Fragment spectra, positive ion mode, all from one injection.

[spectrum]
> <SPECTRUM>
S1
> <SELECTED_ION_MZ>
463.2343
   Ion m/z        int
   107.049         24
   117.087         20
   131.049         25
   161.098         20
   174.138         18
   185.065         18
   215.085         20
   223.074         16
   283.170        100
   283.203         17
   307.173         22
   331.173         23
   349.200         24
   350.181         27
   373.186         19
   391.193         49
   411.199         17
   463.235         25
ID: Composition C25H35O8+; not identified further. This scan alone may not settle the call. Elutes at 3.8 min.

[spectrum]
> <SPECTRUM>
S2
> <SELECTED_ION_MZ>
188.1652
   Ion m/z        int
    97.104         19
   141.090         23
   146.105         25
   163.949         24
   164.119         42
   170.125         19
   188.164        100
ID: Best ion formula, uncertain: C10H22NO2+. This scan alone may not settle the call. Some main peaks are unassigned, so the spectrum may be mixed. Elutes at 3.8 min.

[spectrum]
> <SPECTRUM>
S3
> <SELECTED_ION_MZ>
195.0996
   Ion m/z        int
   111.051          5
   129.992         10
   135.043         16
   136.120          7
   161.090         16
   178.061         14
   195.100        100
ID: Best ion formula, uncertain: C9H16NaO3+. This scan alone may not settle the call. Elutes at 3.8 min.

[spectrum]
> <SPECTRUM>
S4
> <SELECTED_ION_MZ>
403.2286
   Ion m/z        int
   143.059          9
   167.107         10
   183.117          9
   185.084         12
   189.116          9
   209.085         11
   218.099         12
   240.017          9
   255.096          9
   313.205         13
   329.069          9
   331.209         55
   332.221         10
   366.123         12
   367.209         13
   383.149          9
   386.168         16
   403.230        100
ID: Best ion formula, uncertain: C18H36NaO8+. This scan alone may not settle the call. Elutes at 3.8 min.

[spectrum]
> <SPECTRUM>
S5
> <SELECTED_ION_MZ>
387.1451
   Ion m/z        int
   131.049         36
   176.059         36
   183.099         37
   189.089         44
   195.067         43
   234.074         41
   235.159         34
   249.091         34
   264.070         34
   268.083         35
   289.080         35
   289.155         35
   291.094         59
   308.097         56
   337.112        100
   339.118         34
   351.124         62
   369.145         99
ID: Best ion formula, uncertain: C21H23O7+. This scan alone may not settle the call. Elutes at 3.9 min.

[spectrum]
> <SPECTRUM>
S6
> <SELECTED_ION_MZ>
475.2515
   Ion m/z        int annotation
    89.062         16
   102.067          9
   103.072          8
   133.085         48 C6H13O3+
   166.085         15
   177.113        100 C8H17O4+
   188.107          8
   195.120          8
   221.140         14
   239.146         13
   243.150          8
   254.154         11
   283.171          8
   298.673          9
   326.222         11
   393.211          9
   464.127          9
   475.251         49 C21H40NaO10+ precursor
ID: Best ion formula, uncertain: C21H40NaO10+. This ion alone may not settle the call. Elutes at 3.9 min.

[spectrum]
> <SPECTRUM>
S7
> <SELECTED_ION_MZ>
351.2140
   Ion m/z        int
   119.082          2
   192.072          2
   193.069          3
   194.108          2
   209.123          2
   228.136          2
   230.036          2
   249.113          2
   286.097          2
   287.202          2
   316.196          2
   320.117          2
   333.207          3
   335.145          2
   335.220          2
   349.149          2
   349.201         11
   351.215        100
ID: Best ion formula, uncertain: C20H31O5+. This scan alone may not settle the call. Elutes at 3.9 min.

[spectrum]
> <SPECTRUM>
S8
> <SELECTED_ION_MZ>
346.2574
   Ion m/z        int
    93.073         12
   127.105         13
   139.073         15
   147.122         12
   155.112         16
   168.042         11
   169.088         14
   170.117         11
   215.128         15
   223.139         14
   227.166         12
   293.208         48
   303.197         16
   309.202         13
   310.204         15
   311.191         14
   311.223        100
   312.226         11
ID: Best ion formula, uncertain: C18H36NO5+. Elutes at 3.9 min.

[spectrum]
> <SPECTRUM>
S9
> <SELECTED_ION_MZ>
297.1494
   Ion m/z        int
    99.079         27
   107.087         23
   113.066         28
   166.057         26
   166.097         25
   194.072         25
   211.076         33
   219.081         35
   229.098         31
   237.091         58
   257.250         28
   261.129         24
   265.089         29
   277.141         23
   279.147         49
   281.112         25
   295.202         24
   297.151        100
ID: Composition C19H21O3+; not identified further. This scan alone may not settle the call. Some main peaks are unassigned, so the spectrum may be mixed. Elutes at 4.0 min.

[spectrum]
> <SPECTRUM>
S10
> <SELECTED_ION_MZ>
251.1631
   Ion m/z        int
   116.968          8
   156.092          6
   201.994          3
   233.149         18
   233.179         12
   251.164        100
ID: Best ion formula, uncertain: C15H23O3+. This scan alone may not settle the call. Elutes at 4.0 min.

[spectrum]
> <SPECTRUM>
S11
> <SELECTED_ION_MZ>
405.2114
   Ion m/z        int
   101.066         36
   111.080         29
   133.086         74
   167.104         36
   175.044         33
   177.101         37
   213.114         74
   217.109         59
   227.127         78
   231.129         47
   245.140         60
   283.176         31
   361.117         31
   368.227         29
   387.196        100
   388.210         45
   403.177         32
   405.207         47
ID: Composition C19H33O9+; not identified further. This scan alone may not settle the call. Elutes at 4.0 min.

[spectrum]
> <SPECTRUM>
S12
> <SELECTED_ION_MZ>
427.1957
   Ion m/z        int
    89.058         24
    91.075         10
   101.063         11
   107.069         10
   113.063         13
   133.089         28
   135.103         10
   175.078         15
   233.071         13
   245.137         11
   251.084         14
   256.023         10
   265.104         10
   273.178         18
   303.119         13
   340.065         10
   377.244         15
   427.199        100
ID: Small ions: 107.069 C4H11O3+, 91.075 C4H11O2+. Elutes at 4.0 min.

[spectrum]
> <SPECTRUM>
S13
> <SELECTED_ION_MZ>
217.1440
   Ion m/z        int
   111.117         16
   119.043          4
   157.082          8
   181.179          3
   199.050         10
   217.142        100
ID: Composition C11H21O4+; not identified further. This scan alone may not settle the call. Elutes at 4.0 min.

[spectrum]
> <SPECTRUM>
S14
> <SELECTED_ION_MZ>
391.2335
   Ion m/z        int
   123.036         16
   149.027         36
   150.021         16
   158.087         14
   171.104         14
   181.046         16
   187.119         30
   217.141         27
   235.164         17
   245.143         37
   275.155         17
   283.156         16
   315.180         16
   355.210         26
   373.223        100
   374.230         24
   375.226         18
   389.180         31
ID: Composition C19H35O8+; not identified further. This scan alone may not settle the call. Some main peaks are unassigned, so the spectrum may be mixed. Elutes at 4.1 min.

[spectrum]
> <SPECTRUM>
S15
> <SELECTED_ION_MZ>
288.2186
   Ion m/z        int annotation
    98.975          7
   101.062          6
   125.098          9
   162.125          5
   171.059          4
   180.177          5
   215.127          6 C11H19O4+ (C4H11N lost)
   252.198         37
   269.953          4
   270.206        100 C15H28NO3+ (H2O lost)
   271.182          4
   271.218          5
ID: Best ion formula, uncertain: C15H30NO4+. Elutes at 4.1 min.

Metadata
Organism: Homo sapiens
Mass spectrometer: maXis
Preparation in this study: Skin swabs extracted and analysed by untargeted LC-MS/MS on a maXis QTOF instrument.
Material: skin swab
Clinical group: healthy
Dataset: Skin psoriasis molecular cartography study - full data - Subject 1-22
